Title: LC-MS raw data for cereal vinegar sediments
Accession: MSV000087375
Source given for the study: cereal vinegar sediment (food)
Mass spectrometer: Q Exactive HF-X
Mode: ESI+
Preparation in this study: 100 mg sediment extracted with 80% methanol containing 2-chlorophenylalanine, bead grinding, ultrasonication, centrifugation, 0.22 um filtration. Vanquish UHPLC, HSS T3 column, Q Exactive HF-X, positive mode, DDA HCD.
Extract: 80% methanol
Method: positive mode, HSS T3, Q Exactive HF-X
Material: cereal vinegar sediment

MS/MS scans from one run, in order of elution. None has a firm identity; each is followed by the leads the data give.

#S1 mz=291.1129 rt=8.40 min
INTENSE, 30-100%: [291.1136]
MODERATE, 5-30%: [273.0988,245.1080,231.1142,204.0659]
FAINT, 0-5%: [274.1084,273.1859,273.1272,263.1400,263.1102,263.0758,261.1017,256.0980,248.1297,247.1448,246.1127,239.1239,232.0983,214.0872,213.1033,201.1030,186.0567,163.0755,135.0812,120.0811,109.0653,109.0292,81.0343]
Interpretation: Ion formula probably C18H15N2O2+.

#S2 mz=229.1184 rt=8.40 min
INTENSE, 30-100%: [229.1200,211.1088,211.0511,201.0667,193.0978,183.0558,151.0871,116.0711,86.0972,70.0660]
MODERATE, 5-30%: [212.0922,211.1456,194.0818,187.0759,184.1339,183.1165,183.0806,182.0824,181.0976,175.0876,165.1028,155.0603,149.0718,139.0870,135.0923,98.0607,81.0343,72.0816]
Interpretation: Likely formula C10H16N2O4 ([M+H]+, ion C10H17N2O4+).
Peak assignments: 229.1200: C10H17N2O4+ precursor; 212.0922: C10H14NO4+ (loss of NH3); 211.1088: C10H15N2O3+ (loss of H2O); 194.0818: C10H12NO3+ (loss of H2O + NH3); 193.0978: C10H13N2O2+ (loss of 2 H2O); 182.0824: C9H12NO3+ (loss of CH5NO); 181.0976: C9H13N2O2+ (loss of CH4O2); 175.0876: C10H11N2O+ (loss of 3 H2O); 165.1028: C9H13N2O+ (loss of CH2O2 + H2O); 151.0871: C8H11N2O+ (loss of C2H6O3); 149.0718: C8H9N2O+ (loss of C2H8O3); 139.0870: C7H11N2O+ (loss of C3H6O3); 135.0923: C8H11N2+ (loss of C2H6O4); 116.0711: C5H10NO2+; 98.0607: C5H8NO+; 86.0972: C5H12N+; 81.0343: C5H5O+; 72.0816: C4H10N+; 70.0660: C4H8N+

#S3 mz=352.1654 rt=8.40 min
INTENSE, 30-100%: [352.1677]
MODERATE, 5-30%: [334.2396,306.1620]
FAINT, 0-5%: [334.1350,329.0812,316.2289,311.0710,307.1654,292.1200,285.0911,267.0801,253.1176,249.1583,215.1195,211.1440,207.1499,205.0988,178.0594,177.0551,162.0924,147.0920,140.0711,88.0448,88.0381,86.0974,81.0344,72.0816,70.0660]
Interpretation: Likely formula C20H21N3O3 ([M+H]+, ion C20H22N3O3+).
Peak assignments: 352.1677: C20H22N3O3+ precursor; 306.1620: C19H20N3O+ (loss of CH2O2); 215.1195: C13H15N2O+; 205.0988: C11H13N2O2+; 177.0551: C10H9O3+; 162.0924: C10H12NO+; 147.0920: C9H11N2+; 140.0711: C7H10NO2+; 86.0974: C5H12N+; 81.0344: C5H5O+; 72.0816: C4H10N+; 70.0660: C4H8N+

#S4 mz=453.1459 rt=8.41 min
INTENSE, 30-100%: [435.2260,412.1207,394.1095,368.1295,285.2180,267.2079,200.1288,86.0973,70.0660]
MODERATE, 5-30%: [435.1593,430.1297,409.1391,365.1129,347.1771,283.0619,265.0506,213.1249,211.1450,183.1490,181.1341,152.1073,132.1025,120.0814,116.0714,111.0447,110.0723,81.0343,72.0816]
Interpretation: Low-mass fragments fit 152.1073 C9H14NO+, 132.1025 C6H14NO2+, 120.0814 C8H10N+, 116.0714 C5H10NO2+, 111.0447 C6H7O2+, 86.0973 C5H12N+, 81.0343 C5H5O+, 72.0816 C4H10N+, 70.0660 C4H8N+. Often a marker: 120.0814 (phenylalanine immonium), 86.0973 (leucine or isoleucine immonium), 70.0660 (proline immonium); isomers are possible.

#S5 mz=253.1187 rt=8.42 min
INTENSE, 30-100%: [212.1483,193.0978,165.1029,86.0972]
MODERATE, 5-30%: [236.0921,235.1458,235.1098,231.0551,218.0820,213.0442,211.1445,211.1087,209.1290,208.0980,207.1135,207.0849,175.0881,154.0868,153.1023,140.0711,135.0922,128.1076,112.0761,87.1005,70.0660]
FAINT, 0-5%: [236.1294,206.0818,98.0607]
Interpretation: Ion formula probably C12H17N2O4+. This scan alone may not settle the call.
Peak assignments: 236.0921: C12H14NO4+ (loss of NH3); 218.0820: C12H12NO3+ (loss of H2O + NH3); 211.1087: C10H15N2O3+ (loss of C2H2O); 209.1290: C11H17N2O2+ (loss of CO2); 208.0980: C11H14NO3+ (loss of CH3NO); 207.1135: C11H15N2O2+ (loss of CH2O2); 206.0818: C11H12NO3+ (loss of CH5NO); 193.0978: C10H13N2O2+ (loss of C2H4O2); 175.0881: C10H11N2O+ (loss of C2H6O3); 165.1029: C9H13N2O+ (loss of C3H4O3); 154.0868: C8H12NO2+ (loss of C4H5NO2); 153.1023: C8H13N2O+; 140.0711: C7H10NO2+; 135.0922: C8H11N2+; 128.1076: C7H14NO+; 112.0761: C6H10NO+; 98.0607: C5H8NO+; 86.0972: C5H12N+; 70.0660: C4H8N+

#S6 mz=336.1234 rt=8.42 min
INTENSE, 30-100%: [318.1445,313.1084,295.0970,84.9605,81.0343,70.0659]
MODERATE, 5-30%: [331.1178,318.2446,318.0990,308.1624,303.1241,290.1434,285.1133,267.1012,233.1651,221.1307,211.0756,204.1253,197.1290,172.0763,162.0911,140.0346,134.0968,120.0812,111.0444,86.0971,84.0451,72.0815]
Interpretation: Ion formula probably C20H18NO4+. Possibly formed in the source.

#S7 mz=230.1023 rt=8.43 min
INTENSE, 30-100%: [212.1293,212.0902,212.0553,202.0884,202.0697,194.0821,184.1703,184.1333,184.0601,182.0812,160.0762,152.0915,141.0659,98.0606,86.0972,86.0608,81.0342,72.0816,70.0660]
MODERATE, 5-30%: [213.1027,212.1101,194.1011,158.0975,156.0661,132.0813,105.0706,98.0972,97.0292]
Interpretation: Ion formula probably C10H16NO5+.
Peak assignments: 194.0821: C10H12NO3+ (loss of 2 H2O); 182.0812: C9H12NO3+ (loss of CH4O2); 156.0661: C7H10NO3+ (loss of C3H6O2); 132.0813: C9H10N+ (loss of CH6O5); 105.0706: C8H9+; 98.0972: C6H12N+; 98.0606: C5H8NO+; 97.0292: C5H5O2+; 86.0972: C5H12N+; 86.0608: C4H8NO+; 81.0342: C5H5O+; 72.0816: C4H10N+; 70.0660: C4H8N+

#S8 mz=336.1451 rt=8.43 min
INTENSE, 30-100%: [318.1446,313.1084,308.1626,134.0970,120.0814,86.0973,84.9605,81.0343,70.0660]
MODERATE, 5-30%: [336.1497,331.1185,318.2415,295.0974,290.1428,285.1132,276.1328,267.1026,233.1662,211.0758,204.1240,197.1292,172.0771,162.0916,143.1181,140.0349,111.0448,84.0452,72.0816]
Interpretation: Reads as metal adduct ion.

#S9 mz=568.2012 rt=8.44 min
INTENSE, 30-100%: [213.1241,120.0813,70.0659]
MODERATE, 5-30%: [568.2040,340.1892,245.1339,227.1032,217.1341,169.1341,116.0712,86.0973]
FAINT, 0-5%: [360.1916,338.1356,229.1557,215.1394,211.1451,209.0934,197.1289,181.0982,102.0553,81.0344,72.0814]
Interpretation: Tentative formulas, best first: C20H35N5O12P+ 0.09. Low-mass fragments fit 169.1341 C9H17N2O+, 120.0813 C8H10N+, 116.0712 C5H10NO2+, 86.0973 C5H12N+, 70.0659 C4H8N+. Often a marker: 120.0813 (phenylalanine immonium), 70.0659 (proline immonium); isomers are possible.

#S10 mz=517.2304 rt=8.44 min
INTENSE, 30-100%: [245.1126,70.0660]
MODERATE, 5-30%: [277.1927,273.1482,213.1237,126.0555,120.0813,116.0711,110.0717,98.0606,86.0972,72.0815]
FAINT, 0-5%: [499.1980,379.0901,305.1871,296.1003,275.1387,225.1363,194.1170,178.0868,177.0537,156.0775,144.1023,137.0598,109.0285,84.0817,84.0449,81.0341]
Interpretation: Low-mass fragments fit 126.0555 C6H8NO2+, 120.0813 C8H10N+, 116.0711 C5H10NO2+, 110.0717 C5H8N3+, 98.0606 C5H8NO+, 86.0972 C5H12N+, 72.0815 C4H10N+, 70.0660 C4H8N+. Often a marker: 86.0972 (leucine or isoleucine immonium), 70.0660 (proline immonium); isomers are possible.

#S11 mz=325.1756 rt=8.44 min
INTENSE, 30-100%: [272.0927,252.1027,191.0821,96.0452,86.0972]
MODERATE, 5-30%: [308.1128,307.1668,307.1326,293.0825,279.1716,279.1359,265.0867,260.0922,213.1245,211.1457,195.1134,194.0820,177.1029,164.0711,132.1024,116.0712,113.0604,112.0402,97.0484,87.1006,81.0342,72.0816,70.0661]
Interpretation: Ion formula probably C16H25N2O5+. Another ion of the same compound would help confirm this.
Peak assignments: 307.1668: C16H23N2O4+ (loss of H2O); 279.1716: C15H23N2O3+ (loss of CH2O2); 279.1359: C14H19N2O4+ (loss of C2H6O); 213.1245: C10H17N2O3+; 211.1457: C11H19N2O2+; 195.1134: C10H15N2O2+; 194.0820: C10H12NO3+; 191.0821: C10H11N2O2+; 177.1029: C10H13N2O+; 164.0711: C9H10NO2+; 132.1024: C6H14NO2+; 116.0712: C5H10NO2+; 113.0604: C6H9O2+; 112.0402: C5H6NO2+; 96.0452: C5H6NO+; 86.0972: C5H12N+; 81.0342: C5H5O+; 72.0816: C4H10N+; 70.0661: C4H8N+

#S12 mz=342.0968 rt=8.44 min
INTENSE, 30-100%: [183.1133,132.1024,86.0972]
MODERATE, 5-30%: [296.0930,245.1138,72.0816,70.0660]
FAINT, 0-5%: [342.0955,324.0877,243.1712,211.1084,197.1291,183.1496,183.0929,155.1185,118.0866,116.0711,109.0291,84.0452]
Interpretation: Tentative formulas, best first: C10H20N3O8S+ 0.09. Losses from the precursor: CH2O2 to 296.0930. Low-mass fragments fit 132.1024 C6H14NO2+, 86.0972 C5H12N+, 72.0816 C4H10N+, 70.0660 C4H8N+. Often a marker: 86.0972 (leucine or isoleucine immonium); isomers are possible.

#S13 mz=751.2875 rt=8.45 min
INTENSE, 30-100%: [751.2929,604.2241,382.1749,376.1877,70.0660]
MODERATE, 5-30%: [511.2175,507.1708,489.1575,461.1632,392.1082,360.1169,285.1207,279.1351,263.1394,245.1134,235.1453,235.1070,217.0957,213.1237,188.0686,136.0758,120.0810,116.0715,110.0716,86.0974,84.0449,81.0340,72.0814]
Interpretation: Tentative formulas, best first: C43H39N6O7+ 0.13. Low-mass fragments fit 136.0758 C8H10NO+, 120.0810 C8H10N+, 116.0715 C5H10NO2+, 110.0716 C5H8N3+, 84.0449 C4H6NO+, 81.0340 C5H5O+, 72.0814 C4H10N+, 70.0660 C4H8N+. Often a marker: 70.0660 (proline immonium); isomers are possible.

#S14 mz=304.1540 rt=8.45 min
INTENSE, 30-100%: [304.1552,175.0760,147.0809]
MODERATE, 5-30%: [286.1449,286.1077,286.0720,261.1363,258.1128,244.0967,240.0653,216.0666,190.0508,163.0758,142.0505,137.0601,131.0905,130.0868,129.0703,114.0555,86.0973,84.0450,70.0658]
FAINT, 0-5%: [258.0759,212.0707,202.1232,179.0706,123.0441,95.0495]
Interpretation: Likely formula C17H21NO4 ([M+H]+, ion C17H22NO4+).
Peak assignments: 304.1552: C17H22NO4+ precursor; 286.1449: C17H20NO3+ (loss of H2O); 261.1363: C15H19NO3+•; 258.1128: C15H16NO3+ (loss of C2H6O); 216.0666: C12H10NO3+ (loss of C5H12O); 202.1232: C13H16NO+; 190.0508: C10H8NO3+; 179.0706: C10H11O3+; 175.0760: C11H11O2+; 163.0758: C10H11O2+; 147.0809: C10H11O+; 142.0505: C6H8NO3+; 137.0601: C8H9O2+; 130.0868: C6H12NO2+; 129.0703: C10H9+; 123.0441: C7H7O2+; 114.0555: C5H8NO2+; 95.0495: C6H7O+; 86.0973: C5H12N+; 84.0450: C4H6NO+; 70.0658: C4H8N+
Candidates for C17H18O4 [M+NH4]+, with the chance of each: Diphenolic acid, CC(CCC(=O)O)(c1ccc(O)cc1)c1ccc(O)cc1 (0.12); other (0.88)

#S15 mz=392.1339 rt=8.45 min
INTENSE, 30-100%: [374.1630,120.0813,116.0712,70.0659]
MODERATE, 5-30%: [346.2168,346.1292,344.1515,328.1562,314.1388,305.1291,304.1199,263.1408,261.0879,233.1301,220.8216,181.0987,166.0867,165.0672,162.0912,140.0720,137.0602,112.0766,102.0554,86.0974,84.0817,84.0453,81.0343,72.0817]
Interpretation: Ion formula probably C19H22NO8+.
Peak assignments: 346.1292: C18H20NO6+ (loss of CH2O2); 304.1199: C16H18NO5+ (loss of C3H4O3); 166.0867: C9H12NO2+; 162.0912: C10H12NO+; 140.0720: C7H10NO2+; 137.0602: C8H9O2+; 120.0813: C8H10N+; 116.0712: C5H10NO2+; 112.0766: C6H10NO+; 102.0554: C4H8NO2+; 86.0974: C5H12N+; 84.0817: C5H10N+; 84.0453: C4H6NO+; 81.0343: C5H5O+; 72.0817: C4H10N+; 70.0659: C4H8N+

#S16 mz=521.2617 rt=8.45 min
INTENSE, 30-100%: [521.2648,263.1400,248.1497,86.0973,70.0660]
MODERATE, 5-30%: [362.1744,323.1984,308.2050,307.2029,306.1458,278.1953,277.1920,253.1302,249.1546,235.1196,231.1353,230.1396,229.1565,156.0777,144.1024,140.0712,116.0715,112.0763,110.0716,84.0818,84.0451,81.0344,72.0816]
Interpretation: Low-mass fragments fit 156.0777 C6H10N3O2+, 144.1024 C7H14NO2+, 140.0712 C7H10NO2+, 116.0715 C5H10NO2+, 112.0763 C6H10NO+, 110.0716 C5H8N3+, 86.0973 C5H12N+, 84.0451 C4H6NO+, 81.0344 C5H5O+, 72.0816 C4H10N+. Often a marker: 110.0716 (histidine immonium), 86.0973 (leucine or isoleucine immonium); isomers are possible.

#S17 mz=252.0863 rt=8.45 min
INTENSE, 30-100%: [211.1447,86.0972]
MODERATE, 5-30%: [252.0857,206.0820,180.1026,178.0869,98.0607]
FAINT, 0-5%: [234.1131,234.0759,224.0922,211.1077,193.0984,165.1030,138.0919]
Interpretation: Ion formula probably C12H14NO5+. Another ion of the same compound would help confirm this.

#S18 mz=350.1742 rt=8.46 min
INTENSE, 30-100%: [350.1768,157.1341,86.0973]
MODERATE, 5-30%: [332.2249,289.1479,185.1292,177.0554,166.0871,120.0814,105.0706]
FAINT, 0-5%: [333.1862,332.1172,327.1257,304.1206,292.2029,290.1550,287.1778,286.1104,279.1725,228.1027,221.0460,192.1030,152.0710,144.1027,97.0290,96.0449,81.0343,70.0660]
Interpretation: Tentative formulas, best first: C14H28N3O5S+ 0.47. Low-mass fragments fit 166.0871 C9H12NO2+, 157.1341 C8H17N2O+, 120.0814 C8H10N+, 105.0706 C8H9+, 86.0973 C5H12N+. Often a marker: 120.0814 (phenylalanine immonium), 86.0973 (leucine or isoleucine immonium); isomers are possible.

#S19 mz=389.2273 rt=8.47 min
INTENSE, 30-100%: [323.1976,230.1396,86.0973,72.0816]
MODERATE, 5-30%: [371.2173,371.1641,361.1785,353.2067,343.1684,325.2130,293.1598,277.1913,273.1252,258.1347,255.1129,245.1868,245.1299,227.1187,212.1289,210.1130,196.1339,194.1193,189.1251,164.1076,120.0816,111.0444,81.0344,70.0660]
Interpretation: Ion formula probably C18H33N2O7+.
Peak assignments: 325.2130: C17H29N2O4+ (loss of CH2O2 + H2O); 323.1976: C17H27N2O4+ (loss of CH6O3); 273.1252: C15H17N2O3+; 258.1347: C12H20NO5+; 245.1868: C12H25N2O3+; 230.1396: C11H20NO4+; 212.1289: C11H18NO3+; 210.1130: C11H16NO3+; 196.1339: C11H18NO2+; 194.1193: C11H16NO2+; 189.1251: C8H17N2O3+; 164.1076: C10H14NO+; 120.0816: C8H10N+; 111.0444: C6H7O2+; 86.0973: C5H12N+; 81.0344: C5H5O+; 72.0816: C4H10N+; 70.0660: C4H8N+
